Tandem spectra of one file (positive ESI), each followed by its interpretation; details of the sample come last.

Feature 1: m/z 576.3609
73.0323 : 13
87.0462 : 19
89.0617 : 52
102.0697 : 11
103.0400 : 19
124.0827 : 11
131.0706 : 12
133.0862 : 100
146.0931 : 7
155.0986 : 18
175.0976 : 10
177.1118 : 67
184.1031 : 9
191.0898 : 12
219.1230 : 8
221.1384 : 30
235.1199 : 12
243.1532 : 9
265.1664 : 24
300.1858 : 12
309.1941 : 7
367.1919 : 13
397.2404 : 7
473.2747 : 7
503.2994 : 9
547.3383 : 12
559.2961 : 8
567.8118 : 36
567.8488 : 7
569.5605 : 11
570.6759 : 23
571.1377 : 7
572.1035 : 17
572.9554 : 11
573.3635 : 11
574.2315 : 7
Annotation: Best ion formula, uncertain: C25H54NO13+. The call may need more than this one scan. Eluted at 21 s.

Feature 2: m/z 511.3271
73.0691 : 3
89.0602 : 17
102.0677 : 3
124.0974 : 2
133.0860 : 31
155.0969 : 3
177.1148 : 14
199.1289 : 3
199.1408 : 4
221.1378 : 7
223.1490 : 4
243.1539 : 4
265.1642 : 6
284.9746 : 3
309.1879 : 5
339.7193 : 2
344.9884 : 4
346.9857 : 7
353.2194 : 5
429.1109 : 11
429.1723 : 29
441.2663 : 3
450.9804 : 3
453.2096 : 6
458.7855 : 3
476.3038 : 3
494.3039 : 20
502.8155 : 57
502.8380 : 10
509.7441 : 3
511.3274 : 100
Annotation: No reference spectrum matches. No confident formula. Precursor loses NH3 to 494.3039. Fragments with one fitting formula: 89.0602 C4H9O2+. Commonly read as 89.0602 (polyethylene glycol unit), though other structures fit. Eluted at 23 s.

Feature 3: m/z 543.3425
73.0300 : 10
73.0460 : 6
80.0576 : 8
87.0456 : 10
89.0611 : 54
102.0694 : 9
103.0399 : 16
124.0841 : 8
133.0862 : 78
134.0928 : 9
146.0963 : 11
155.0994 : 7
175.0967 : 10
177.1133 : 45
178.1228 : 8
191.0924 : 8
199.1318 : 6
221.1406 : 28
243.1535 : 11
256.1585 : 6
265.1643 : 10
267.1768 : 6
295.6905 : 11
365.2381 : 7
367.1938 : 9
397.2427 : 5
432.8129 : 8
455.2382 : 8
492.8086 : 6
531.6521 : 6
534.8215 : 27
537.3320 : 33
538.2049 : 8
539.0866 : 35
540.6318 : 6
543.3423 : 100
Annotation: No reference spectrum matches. No confident formula. Fragments with one fitting formula: 146.0963 C10H12N+, 103.0399 C4H7O3+. Eluted at 20 s.

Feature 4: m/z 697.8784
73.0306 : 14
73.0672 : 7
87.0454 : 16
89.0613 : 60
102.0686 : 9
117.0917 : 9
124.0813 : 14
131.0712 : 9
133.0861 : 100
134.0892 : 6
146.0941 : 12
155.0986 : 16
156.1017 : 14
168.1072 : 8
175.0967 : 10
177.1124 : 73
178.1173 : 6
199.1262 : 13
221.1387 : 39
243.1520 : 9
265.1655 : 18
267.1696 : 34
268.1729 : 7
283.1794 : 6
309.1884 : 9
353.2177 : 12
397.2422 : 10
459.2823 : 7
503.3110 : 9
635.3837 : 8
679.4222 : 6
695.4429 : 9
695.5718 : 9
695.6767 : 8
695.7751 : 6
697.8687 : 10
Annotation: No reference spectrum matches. No confident formula. Fragments with one fitting formula: 131.0712 C6H11O3+, 117.0917 C6H13O2+. Eluted at 19 s.

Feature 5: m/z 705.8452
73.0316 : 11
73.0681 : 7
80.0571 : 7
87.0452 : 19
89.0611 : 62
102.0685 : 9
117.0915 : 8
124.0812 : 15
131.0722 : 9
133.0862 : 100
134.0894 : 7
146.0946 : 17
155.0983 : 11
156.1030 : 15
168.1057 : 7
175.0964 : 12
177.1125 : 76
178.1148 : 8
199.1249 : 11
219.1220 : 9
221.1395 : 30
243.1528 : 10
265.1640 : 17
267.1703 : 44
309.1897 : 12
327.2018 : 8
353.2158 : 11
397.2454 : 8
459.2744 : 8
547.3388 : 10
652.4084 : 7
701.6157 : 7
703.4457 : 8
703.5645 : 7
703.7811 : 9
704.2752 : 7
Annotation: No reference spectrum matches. No confident formula. Fragments with one fitting formula: 156.1030 C8H14NO2+, 87.0452 C4H7O2+. Eluted at 19 s.

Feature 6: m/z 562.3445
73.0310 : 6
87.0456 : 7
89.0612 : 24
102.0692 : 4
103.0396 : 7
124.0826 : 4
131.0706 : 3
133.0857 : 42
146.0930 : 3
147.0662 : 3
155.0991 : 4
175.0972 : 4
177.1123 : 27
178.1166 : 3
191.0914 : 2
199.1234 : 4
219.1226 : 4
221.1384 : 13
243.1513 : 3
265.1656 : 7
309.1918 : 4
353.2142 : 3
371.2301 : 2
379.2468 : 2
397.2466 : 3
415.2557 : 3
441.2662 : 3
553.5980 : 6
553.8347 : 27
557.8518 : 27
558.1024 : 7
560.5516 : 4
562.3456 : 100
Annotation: Best ion formula, uncertain: C24H52NO13+. Eluted at 21 s.

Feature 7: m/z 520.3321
87.0461 : 1
89.0613 : 9
133.0863 : 15 = C6H13O3+ (piece *CCOCCOCCO)
175.0956 : 1
177.1121 : 7 = C8H17O4+ (piece *CCOCCOCCOCCO)
192.0378 : 1
219.1228 : 1
221.1382 : 3 = C10H21O5+ (piece *CCOCCOCCOCCOCCO)
265.1638 : 1
283.1749 : 1
309.1903 : 2
353.2150 : 1
356.0428 : 1
397.2459 : 1
415.2515 : 2
438.2366 : 1
459.2815 : 3 = C20H43O11+ (piece *OCCOCCOCCOCCOCCOCCOCCOCCOCCOCCO)
460.2179 : 2
485.2897 : 1
501.7459 : 1
503.3073 : 55 = C22H47O12+ loss of NH3
503.8485 : 1
518.6931 : 2
520.3335 : 100 = C22H50NO12+ (precursor)
Annotation: [M+NH4]+ of C22H46O12, probably undecaethylene glycol, OCCOCCOCCOCCOCCOCCOCCOCCOCCOCCOCCO. Likely class: Organooxygen compounds. Estimated probability 0.84. Eluted at 24 s.
Candidates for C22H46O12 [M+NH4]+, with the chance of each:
undecaethylene glycol, OCCOCCOCCOCCOCCOCCOCCOCCOCCOCCOCCO (84%)
not listed (16%)

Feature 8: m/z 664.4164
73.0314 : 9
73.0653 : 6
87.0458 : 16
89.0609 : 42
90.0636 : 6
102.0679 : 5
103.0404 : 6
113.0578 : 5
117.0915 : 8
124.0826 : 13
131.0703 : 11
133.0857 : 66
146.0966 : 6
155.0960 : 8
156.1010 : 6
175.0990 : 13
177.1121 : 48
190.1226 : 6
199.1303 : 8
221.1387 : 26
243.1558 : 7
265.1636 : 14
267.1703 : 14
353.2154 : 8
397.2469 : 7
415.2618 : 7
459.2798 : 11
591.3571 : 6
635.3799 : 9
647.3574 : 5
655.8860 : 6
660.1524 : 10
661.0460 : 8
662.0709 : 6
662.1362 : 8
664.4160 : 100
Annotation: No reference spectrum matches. No confident formula. Fragments with one fitting formula: 146.0966 C10H12N+, 89.0609 C4H9O2+, 73.0653 C4H9O+. Commonly read as 89.0609 (polyethylene glycol unit), though other structures fit. Eluted at 22 s.

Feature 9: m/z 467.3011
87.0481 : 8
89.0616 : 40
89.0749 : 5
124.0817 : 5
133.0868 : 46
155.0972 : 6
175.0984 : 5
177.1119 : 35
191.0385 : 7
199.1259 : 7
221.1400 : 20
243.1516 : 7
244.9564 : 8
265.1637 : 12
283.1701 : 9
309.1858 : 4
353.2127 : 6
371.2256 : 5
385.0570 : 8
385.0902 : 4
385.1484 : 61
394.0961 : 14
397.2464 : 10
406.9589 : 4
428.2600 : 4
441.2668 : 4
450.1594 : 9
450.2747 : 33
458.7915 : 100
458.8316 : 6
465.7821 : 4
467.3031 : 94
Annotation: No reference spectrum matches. No confident formula. Precursor loses NH3 to 450.2747. Fragments with one fitting formula: 133.0868 C6H13O3+. Commonly read as 133.0868 (polyethylene glycol unit), though other structures fit. Eluted at 23 s.

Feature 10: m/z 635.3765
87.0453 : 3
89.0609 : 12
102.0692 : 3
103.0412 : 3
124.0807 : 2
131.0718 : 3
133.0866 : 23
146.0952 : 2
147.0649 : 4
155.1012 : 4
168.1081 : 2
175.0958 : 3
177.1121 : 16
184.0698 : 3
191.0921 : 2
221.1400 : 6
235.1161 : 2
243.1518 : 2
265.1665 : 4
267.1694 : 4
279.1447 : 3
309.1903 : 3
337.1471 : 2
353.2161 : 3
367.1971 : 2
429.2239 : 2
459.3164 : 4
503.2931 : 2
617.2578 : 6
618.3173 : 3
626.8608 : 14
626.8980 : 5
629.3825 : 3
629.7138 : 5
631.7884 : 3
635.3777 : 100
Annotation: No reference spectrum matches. No confident formula. Fragments with one fitting formula: 133.0866 C6H13O3+, 89.0609 C4H9O2+, 87.0453 C4H7O2+. Commonly read as 133.0866 (polyethylene glycol unit), 89.0609 (polyethylene glycol unit), though other structures fit. Eluted at 22 s.

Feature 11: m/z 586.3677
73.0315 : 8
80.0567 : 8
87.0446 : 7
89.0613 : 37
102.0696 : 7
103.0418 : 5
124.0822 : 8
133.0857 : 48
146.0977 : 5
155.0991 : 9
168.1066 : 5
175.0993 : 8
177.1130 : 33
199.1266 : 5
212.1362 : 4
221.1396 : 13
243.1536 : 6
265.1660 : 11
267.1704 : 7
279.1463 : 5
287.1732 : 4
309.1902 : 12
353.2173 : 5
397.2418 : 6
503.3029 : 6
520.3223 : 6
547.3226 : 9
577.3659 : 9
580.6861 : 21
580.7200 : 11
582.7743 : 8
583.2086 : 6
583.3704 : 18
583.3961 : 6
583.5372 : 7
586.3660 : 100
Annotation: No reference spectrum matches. No confident formula. Fragments with one fitting formula: 146.0977 C10H12N+, 87.0446 C4H7O2+. Eluted at 21 s.

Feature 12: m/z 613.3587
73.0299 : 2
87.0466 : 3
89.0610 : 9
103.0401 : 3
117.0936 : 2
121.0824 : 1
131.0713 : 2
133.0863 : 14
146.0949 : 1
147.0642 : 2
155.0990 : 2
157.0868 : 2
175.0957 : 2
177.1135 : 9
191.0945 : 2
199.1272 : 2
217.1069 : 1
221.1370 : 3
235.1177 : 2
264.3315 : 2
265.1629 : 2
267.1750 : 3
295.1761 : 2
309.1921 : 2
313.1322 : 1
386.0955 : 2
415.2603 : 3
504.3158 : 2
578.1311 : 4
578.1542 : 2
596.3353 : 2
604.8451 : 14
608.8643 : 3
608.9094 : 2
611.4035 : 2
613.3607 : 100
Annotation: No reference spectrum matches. No confident formula. Precursor loses NH3 to 596.3353. Fragments with one fitting formula: 157.0868 C8H13O3+, 131.0713 C6H11O3+, 103.0401 C4H7O3+, 89.0610 C4H9O2+. Commonly read as 89.0610 (polyethylene glycol unit), though other structures fit. Eluted at 21 s.

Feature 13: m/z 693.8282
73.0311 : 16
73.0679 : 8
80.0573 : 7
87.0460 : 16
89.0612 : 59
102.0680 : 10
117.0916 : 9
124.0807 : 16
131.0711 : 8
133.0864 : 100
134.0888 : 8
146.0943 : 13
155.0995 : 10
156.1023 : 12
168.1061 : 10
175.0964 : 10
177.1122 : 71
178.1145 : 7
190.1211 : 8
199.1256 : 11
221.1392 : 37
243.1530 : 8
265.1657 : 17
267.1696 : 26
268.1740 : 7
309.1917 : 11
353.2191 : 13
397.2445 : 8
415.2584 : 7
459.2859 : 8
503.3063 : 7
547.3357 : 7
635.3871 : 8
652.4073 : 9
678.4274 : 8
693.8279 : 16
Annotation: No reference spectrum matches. No confident formula. Fragments with one fitting formula: 131.0711 C6H11O3+, 117.0916 C6H13O2+. Eluted at 18 s.

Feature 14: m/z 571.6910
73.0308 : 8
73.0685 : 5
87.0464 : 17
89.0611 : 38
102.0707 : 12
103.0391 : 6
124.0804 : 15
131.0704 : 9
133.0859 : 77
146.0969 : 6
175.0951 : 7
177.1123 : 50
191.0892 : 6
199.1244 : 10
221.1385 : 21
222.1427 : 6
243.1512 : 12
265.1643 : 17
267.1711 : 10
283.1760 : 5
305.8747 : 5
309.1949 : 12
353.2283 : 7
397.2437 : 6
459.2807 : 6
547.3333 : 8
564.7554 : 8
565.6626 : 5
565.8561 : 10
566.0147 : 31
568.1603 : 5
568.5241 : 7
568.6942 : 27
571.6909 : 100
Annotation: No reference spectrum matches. No confident formula. Fragments with one fitting formula: 146.0969 C10H12N+, 103.0391 C4H7O3+. Eluted at 21 s.

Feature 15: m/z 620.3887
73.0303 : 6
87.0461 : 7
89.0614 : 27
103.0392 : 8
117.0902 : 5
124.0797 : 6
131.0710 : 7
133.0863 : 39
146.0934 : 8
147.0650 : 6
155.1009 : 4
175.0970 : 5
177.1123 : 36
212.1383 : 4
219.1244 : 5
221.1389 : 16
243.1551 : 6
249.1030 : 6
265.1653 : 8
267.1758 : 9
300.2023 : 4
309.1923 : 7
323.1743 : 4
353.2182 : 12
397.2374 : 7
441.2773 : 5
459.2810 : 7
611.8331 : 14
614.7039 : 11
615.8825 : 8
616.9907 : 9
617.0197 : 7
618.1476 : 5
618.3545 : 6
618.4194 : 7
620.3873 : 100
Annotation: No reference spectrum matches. No confident formula. Fragments with one fitting formula: 131.0710 C6H11O3+, 103.0392 C4H7O3+. Eluted at 21 s.

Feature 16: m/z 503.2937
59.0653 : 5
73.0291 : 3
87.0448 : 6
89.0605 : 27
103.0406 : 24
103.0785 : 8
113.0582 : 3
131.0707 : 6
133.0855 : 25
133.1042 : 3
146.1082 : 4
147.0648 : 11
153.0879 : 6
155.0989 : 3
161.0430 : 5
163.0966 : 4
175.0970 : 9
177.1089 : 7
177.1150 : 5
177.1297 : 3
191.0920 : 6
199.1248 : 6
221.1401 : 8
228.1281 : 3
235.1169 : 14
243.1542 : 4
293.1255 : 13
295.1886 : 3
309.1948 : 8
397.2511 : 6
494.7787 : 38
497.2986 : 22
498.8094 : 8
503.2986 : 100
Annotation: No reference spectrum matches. No confident formula. Fragments with one fitting formula: 89.0605 C4H9O2+, 87.0448 C4H7O2+, 73.0291 C3H5O2+. Commonly read as 89.0605 (polyethylene glycol unit), though other structures fit. Eluted at 20 s.

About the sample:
Organism: Rattus norvegicus
Study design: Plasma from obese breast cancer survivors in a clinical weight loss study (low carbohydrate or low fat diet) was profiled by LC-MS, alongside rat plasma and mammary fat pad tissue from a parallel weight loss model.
Method: QTOF positive mode
Material: mammary gland fat pad
Project: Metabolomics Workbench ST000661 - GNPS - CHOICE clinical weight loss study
